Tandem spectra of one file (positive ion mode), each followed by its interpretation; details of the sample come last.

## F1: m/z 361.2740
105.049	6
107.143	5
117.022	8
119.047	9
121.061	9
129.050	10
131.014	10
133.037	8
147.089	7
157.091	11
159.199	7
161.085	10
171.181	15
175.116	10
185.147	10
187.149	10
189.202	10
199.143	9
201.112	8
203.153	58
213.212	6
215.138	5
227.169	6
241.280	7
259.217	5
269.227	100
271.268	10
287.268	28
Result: Ion formula C23H37O3+; adduct and structure open. Some main peaks are unassigned, so the spectrum may be mixed. Retention time: 24.4 min.

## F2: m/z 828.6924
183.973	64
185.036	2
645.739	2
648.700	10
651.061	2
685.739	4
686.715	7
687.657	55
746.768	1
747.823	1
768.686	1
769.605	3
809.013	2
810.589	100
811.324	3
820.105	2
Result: Tentative composition C48H94NO9+. This scan alone may not settle the call. Retention time: 24.4 min.

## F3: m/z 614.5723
187.144	1
264.091	2
313.262	52
341.236	76
355.188	1
357.875	2
359.145	2
415.264	7
579.536	100	C37H71O4+ (loss of H2O + NH3)
594.477	1
595.814	2
596.541	6
597.442	14
598.259	1
Result: Tentative composition C37H76NO5+. Retention time: 24.5 min.

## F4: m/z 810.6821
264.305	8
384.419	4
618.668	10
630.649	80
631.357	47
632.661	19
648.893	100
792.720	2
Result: Tentative composition C48H92NO8+. This scan alone may not settle the call. Some main peaks are unassigned, so the spectrum may be mixed. Retention time: 24.5 min.

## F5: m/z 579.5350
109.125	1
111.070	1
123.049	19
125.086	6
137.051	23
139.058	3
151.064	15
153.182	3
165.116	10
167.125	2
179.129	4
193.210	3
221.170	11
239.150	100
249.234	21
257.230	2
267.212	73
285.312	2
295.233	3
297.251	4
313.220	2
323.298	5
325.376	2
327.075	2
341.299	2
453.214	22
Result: Ion formula C37H71O4+; adduct and structure open. This scan alone may not settle the call. Some main peaks are unassigned, so the spectrum may be mixed. Retention time: 24.5 min.

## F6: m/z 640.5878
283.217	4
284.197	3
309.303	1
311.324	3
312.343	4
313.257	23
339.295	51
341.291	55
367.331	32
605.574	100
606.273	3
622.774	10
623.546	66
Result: Ion formula C39H78NO5+; adduct and structure open. Retention time: 24.5 min.

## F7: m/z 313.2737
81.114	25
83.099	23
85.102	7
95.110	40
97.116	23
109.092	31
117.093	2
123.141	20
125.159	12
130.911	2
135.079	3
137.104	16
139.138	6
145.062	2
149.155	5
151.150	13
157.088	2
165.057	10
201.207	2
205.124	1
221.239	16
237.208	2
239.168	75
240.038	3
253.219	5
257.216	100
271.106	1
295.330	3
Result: Ion formula C19H37O3+; adduct and structure open. This scan alone may not settle the call. Some main peaks are unassigned, so the spectrum may be mixed. Retention time: 24.5 min.

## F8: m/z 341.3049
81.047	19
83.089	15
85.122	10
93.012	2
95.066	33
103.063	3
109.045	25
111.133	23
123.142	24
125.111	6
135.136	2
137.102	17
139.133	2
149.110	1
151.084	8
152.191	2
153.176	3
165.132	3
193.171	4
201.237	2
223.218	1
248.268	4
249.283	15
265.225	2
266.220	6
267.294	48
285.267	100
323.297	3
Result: Tentative composition C21H41O3+. This scan alone may not settle the call. Some main peaks are unassigned, so the spectrum may be mixed. Retention time: 24.5 min.

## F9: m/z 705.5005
327.079	19	C18H16O4P+
453.220	60	C27H34O4P+
579.199	1
579.361	100	C36H52O4P+ (loss of C9H18)
705.502	82	C45H70O4P+ precursor
Result: Tentative composition C45H70O4P+. This scan alone may not settle the call. Retention time: 24.6 min.
Possible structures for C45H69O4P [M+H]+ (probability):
tris(2-nonylphenyl) phosphate, CCCCCCCCCc1ccccc1OP(=O)(Oc1ccccc1CCCCCCCCC)Oc1ccccc1CCCCCCCCC: 0.22
tris(4-nonylphenyl) phosphate, CCCCCCCCCc1ccc(OP(=O)(Oc2ccc(CCCCCCCCC)cc2)Oc2ccc(CCCCCCCCC)cc2)cc1: 0.03
none of these: 0.75

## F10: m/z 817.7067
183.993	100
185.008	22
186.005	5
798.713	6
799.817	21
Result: A weak lead: SM 42:1;O2, C47H95N2O6P, [M+H]+. What was isolated is the M+2 isotope of that ion. Retention time: 24.7 min.

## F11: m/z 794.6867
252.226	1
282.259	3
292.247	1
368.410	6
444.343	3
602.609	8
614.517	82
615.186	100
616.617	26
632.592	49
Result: Ion formula C48H92NO7+; adduct and structure open. This scan alone may not settle the call. Retention time: 24.7 min.

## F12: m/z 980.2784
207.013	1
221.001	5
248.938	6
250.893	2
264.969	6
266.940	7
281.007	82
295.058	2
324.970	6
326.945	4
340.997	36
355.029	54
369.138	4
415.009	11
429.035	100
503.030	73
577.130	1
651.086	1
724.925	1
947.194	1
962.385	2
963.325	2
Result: Reads as siloxane background ion. This scan alone may not settle the call. Retention time: 24.8 min.

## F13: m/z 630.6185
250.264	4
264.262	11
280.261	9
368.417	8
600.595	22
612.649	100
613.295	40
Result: Ion formula C42H80NO2+; adduct and structure open. This scan alone may not settle the call. Some main peaks are unassigned, so the spectrum may be mixed. Retention time: 24.9 min.

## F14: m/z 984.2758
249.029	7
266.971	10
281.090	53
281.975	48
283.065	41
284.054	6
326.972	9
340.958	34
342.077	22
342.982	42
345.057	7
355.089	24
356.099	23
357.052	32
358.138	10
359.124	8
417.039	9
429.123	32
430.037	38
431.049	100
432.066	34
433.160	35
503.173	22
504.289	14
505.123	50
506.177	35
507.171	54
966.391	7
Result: Reads as siloxane background ion. This scan alone may not settle the call. Retention time: 24.9 min.

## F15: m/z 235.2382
102.957	2
115.126	2
118.123	100	C6H16NO+ (loss of C6H15NO)
126.059	2
132.139	7	C7H18NO+ (loss of C5H13NO)
147.980	2
148.106	2
159.072	2
178.086	2
187.889	2
193.062	2
230.003	2
231.225	2
Result: Tentative composition C12H31N2O2+. Retention time: 25.0 min.

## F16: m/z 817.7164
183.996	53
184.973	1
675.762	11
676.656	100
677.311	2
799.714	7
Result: Tentative composition C47H98N2O6P+. This scan alone may not settle the call. Retention time: 25.0 min.

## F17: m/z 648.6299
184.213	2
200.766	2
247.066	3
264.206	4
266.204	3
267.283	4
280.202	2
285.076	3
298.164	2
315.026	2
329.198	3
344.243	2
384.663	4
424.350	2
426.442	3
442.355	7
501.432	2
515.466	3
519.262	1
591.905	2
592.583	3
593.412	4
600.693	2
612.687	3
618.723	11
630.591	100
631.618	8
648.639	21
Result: Tentative composition C42H82NO3+. This scan alone may not settle the call. Retention time: 25.0 min.

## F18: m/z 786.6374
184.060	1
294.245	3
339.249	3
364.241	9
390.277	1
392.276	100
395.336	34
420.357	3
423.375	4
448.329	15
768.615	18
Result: Tentative composition C45H89NO7P+. This scan alone may not settle the call. Retention time: 25.1 min.

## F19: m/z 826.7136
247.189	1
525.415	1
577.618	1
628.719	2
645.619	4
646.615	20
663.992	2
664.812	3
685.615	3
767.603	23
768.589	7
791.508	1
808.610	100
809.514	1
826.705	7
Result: Tentative composition C49H96NO8+. This scan alone may not settle the call. Some main peaks are unassigned, so the spectrum may be mixed. Retention time: 25.1 min.

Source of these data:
Source: Homo sapiens
Mass spectrometer: LTQ Orbitrap Velos
Study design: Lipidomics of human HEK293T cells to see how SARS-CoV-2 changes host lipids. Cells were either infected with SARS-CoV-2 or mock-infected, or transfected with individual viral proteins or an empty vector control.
Run details: material: cells; strain: HEK293T-ACE2; treatment: mock infection
Study: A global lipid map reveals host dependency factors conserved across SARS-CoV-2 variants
